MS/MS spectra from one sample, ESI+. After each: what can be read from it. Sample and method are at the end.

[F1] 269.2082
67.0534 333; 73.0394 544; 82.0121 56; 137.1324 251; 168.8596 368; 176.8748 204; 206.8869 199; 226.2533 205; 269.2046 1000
Small ions: 67.0534 C5H7+.

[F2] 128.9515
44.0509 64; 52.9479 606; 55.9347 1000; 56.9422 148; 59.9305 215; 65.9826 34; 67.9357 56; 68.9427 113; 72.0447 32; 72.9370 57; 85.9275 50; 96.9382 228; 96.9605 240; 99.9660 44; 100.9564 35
Reads as inorganic or metal-containing ion.

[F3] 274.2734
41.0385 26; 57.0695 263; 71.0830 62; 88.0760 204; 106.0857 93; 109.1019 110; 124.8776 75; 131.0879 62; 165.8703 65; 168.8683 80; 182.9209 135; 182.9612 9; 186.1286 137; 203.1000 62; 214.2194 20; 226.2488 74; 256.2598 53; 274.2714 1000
Likely formula C16H35NO2 ([M+H]+, ion C16H36NO2+).

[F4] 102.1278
41.0400 38; 44.0498 58 (C2H6N+); 46.0657 599 (C2H8N+); 55.9562 30; 56.0491 43; 56.0573 32; 57.0700 69 (C4H9+); 57.9344 41; 58.0656 1000 (C3H8N+); 72.0812 328 (C4H10N+); 73.9361 33; 74.0969 617 (C4H12N+); 102.1279 642 (C6H16N+ precursor)
Likely Triethylamine, CCN(CC)CC (C6H15N, [M+H]+). Class: Organonitrogen compounds.
Structure candidates for C6H15N [M+H]+, most likely first: Triethylamine, CCN(CC)CC, p=0.80; none of these, p=0.20

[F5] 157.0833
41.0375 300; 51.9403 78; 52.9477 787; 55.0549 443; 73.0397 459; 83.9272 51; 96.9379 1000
Reads as inorganic or metal-containing ion.

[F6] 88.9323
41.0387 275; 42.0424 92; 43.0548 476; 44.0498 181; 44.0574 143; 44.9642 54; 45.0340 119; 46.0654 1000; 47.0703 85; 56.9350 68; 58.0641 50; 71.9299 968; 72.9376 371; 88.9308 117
Probably not a sample metabolite as such: iron adduct ion, FeHO2+.

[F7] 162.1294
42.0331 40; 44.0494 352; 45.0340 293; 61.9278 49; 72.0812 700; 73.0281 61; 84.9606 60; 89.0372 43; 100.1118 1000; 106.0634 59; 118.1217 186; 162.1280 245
Small ions: 100.1118 C6H14N+, 44.0494 C2H6N+.

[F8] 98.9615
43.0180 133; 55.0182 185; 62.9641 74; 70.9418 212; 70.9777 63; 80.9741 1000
Reads as inorganic or metal-containing ion.

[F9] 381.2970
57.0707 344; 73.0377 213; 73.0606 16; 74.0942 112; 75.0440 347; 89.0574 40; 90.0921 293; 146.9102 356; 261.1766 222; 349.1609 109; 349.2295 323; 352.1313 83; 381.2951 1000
Small ions: 90.0921 C4H12NO+, 75.0440 C3H7O2+, 57.0707 C4H9+.

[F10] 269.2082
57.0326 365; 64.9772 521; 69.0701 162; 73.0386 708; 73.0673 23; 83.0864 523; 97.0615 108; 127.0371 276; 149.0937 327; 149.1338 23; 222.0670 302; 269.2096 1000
Small ions: 69.0701 C5H9+, 57.0326 C3H5O+.

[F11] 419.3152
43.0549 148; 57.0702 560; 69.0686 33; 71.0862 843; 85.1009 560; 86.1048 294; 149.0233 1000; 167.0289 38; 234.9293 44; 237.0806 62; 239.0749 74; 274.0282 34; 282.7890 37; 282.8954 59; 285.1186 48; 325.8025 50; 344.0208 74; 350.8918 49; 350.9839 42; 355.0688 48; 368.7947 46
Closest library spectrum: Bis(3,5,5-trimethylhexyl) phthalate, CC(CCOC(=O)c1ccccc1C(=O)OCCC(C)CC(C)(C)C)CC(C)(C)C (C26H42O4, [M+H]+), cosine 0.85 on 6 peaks; too weak to name it. Ranked ion formulas (unconfirmed): C26H43O4+, score 0.78. Top candidate: [M+H]+ of C26H42O4. If C26H43O4+: main product ions: 149.0233 C8H5O3+, 85.1009 C6H13+, 71.0862 C5H11+, 57.0702 C4H9+, 43.0549 C3H7+.

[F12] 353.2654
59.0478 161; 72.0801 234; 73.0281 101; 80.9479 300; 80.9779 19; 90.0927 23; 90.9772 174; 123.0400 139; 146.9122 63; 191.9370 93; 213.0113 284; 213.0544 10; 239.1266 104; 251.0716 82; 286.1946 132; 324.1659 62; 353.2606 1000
Small ions: 73.0281 C3H5O2+, 72.0801 C4H10N+.

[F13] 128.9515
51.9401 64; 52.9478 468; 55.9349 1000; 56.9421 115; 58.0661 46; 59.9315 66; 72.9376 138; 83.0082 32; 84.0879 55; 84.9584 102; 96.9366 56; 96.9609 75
Reads as inorganic or metal-containing ion.

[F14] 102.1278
44.0502 102 (C2H6N+); 46.0655 558 (C2H8N+); 57.0707 47 (C4H9+); 58.0654 1000 (C3H8N+); 71.9291 33; 72.0815 219 (C4H10N+); 73.9383 45; 74.0969 577 (C4H12N+); 84.9377 32; 102.1275 469 (C6H16N+ precursor)
Likely Triethylamine, CCN(CC)CC (C6H15N, [M+H]+). Class: Organonitrogen compounds.
Structure candidates for C6H15N [M+H]+, most likely first: Triethylamine, CCN(CC)CC, p=0.80; none of these, p=0.20

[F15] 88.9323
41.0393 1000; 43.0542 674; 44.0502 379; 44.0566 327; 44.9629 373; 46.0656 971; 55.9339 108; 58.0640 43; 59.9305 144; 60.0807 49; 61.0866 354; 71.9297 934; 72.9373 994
Probably not a sample metabolite as such: iron adduct ion, FeHO2+.

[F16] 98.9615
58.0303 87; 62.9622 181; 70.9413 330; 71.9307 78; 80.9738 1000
Reads as inorganic or metal-containing ion.

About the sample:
Organism or sample type: Homo sapiens
Acquired on: 6545 Q-TOF LC/MS
Data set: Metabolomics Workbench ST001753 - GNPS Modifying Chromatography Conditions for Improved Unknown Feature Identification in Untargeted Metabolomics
